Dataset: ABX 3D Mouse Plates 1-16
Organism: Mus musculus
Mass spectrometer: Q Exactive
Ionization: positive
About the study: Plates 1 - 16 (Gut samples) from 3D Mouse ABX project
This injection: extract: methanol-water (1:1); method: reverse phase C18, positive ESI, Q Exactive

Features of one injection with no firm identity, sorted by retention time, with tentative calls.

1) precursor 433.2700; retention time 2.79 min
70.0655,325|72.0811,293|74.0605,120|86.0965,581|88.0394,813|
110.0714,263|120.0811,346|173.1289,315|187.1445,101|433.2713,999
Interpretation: Fragments with one fitting formula: 173.1289 C8H17N2O2+, 120.0811 C8H10N+, 110.0714 C5H8N3+, 88.0394 C3H6NO2+, 86.0965 C5H12N+, 74.0605 C3H8NO+, 72.0811 C4H10N+, 70.0655 C4H8N+.

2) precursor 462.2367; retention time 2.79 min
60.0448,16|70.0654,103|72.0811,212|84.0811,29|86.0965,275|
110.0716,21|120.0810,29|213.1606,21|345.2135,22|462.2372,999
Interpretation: C25H33N3NaO4+; most likely C25H33N3O4 as [M+Na]+. No structure assigned. Another ion of the same compound would help confirm this.
Peak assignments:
- 60.0448: C2H6NO+
- 70.0654: C4H8N+
- 72.0811: C4H10N+
- 84.0811: C5H10N+
- 86.0965: C5H12N+
- 110.0716: C5H8N3+
- 120.0810: C8H10N+
- 213.1606: C11H21N2O2+
- 462.2372: precursor

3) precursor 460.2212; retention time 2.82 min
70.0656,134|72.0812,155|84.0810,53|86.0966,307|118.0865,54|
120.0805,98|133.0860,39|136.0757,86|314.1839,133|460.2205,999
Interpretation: Fragments with one fitting formula: 120.0805 C8H10N+, 118.0865 C5H12NO2+, 86.0966 C5H12N+, 84.0810 C5H10N+, 72.0812 C4H10N+, 70.0656 C4H8N+.

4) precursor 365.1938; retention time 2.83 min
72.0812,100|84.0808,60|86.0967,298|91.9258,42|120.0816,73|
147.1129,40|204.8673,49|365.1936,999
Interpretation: Fragments with one fitting formula: 147.1129 C6H15N2O2+, 120.0816 C8H10N+, 86.0967 C5H12N+, 84.0808 C5H10N+, 72.0812 C4H10N+. Candidate ion formulas, none certain: C16H25N6O4+ 0.09.

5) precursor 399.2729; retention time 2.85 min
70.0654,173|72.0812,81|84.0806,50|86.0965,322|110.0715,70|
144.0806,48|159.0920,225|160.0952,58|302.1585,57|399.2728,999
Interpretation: Fragments with one fitting formula: 159.0920 C10H11N2+, 144.0806 C10H10N+, 110.0715 C5H8N3+, 86.0965 C5H12N+, 84.0806 C5H10N+, 72.0812 C4H10N+, 70.0654 C4H8N+.

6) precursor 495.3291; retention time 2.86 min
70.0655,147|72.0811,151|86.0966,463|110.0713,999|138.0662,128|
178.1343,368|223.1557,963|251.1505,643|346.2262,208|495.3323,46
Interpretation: C24H43N6O5+; most likely C24H42N6O5 as [M+H]+. No structure assigned.
Peak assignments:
- 70.0655: C4H8N+
- 72.0811: C4H10N+
- 86.0966: C5H12N+
- 110.0713: C5H8N3+
- 138.0662: C6H8N3O+
- 178.1343: C10H16N3+
- 223.1557: C11H19N4O+
- 251.1505: C12H19N4O2+
- 346.2262: C20H30N2O3+•
- 495.3323: precursor

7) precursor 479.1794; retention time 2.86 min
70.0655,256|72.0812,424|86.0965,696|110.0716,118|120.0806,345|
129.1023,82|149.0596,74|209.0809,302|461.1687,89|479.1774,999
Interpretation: Precursor loses H2O to 461.1687. Fragments with one fitting formula: 129.1023 C6H13N2O+, 120.0806 C8H10N+, 110.0716 C5H8N3+, 86.0965 C5H12N+, 72.0812 C4H10N+, 70.0655 C4H8N+.

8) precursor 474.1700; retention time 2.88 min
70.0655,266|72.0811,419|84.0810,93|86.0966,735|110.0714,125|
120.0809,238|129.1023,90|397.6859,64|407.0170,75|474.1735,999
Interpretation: Fragments with one fitting formula: 129.1023 C6H13N2O+, 120.0809 C8H10N+, 110.0714 C5H8N3+, 86.0966 C5H12N+, 84.0810 C5H10N+, 72.0811 C4H10N+, 70.0655 C4H8N+. Candidate ion formulas, none certain: C23H28N3O6S+ 0.17.

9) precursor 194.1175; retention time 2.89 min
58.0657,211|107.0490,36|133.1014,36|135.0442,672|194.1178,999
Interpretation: Tentatively (4-carboxyphenyl)methyl-trimethylazanium, C[N+](C)(C)Cc1ccc(C(=O)O)cc1 (C11H16NO2, [M]+).
Possible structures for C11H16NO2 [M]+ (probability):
- 0.57 (4-carboxyphenyl)methyl-trimethylazanium, C[N+](C)(C)Cc1ccc(C(=O)O)cc1
- 0.06 (3-carboxyphenyl)methyl-trimethylazanium, C[N+](C)(C)Cc1cccc(C(=O)O)c1
- 0.37 none of these
Peak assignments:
- 58.0657: C3H8N+
- 107.0490: C7H7O+ (C4H9NO lost)
- 133.1014: C10H13+ (CH3NO2 lost)
- 135.0442: C8H7O2+ (C3H9N lost)
- 194.1178: precursor

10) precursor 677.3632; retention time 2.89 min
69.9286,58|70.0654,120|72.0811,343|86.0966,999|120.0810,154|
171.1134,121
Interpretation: Fragments with one fitting formula: 171.1134 C8H15N2O2+, 120.0810 C8H10N+, 86.0966 C5H12N+, 72.0811 C4H10N+, 70.0654 C4H8N+.

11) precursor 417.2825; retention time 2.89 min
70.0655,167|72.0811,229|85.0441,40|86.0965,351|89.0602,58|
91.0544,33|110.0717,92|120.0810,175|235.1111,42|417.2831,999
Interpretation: Fragments with one fitting formula: 120.0810 C8H10N+, 91.0544 C7H7+, 89.0602 C4H9O2+, 86.0965 C5H12N+, 72.0811 C4H10N+, 70.0655 C4H8N+.

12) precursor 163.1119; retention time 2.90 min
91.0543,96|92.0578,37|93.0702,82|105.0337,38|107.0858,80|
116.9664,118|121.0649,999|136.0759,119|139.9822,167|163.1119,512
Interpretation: C11H15O+; most likely C11H14O as [M+H]+. No structure assigned.
Possible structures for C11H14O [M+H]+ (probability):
- 0.44 4'-Isopropylacetophenone, CC(=O)c1ccc(C(C)C)cc1
- 0.56 none of these
Peak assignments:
- 91.0543: C7H7+ (C4H8O lost)
- 93.0702: C7H9+ (C4H6O lost)
- 107.0858: C8H11+ (C3H4O lost)
- 121.0649: C8H9O+ (C3H6 lost)
- 163.1119: precursor

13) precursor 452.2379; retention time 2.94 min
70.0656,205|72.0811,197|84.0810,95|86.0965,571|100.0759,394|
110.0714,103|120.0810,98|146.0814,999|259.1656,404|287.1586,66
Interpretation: C22H34N3O7+; most likely C22H33N3O7 as [M+H]+. No structure assigned. Likely class: Carboxylic acids and derivatives.
Peak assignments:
- 70.0656: C4H8N+
- 72.0811: C4H10N+
- 84.0810: C5H10N+
- 86.0965: C5H12N+
- 100.0759: C5H10NO+
- 110.0714: C5H8N3+
- 120.0810: C8H10N+
- 146.0814: C6H12NO3+
- 259.1656: C12H23N2O4+

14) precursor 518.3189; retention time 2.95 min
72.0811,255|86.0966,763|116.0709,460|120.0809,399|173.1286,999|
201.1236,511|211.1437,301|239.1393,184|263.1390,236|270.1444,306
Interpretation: Tentative composition C23H44N5O8+. Another ion of the same compound would help confirm this.
Peak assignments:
- 72.0811: C4H10N+
- 86.0966: C5H12N+
- 116.0709: C5H10NO2+
- 120.0809: C8H10N+
- 173.1286: C8H17N2O2+
- 201.1236: C9H17N2O3+
- 211.1437: C11H19N2O2+
- 239.1393: C12H19N2O3+
- 263.1390: C14H19N2O3+
- 270.1444: C12H20N3O4+

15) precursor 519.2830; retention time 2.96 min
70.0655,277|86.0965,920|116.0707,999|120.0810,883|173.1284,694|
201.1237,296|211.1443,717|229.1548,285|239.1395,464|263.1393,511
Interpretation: C26H39N4O7+; most likely C26H38N4O7 as [M+H]+. No structure assigned. Likely class: Carboxylic acids and derivatives. This scan alone may not settle the call.
Peak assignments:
- 70.0655: C4H8N+
- 86.0965: C5H12N+
- 116.0707: C5H10NO2+
- 120.0810: C8H10N+
- 173.1284: C8H17N2O2+
- 201.1237: C9H17N2O3+
- 211.1443: C11H19N2O2+
- 229.1548: C11H21N2O3+
- 239.1395: C12H19N2O3+
- 263.1393: C14H19N2O3+
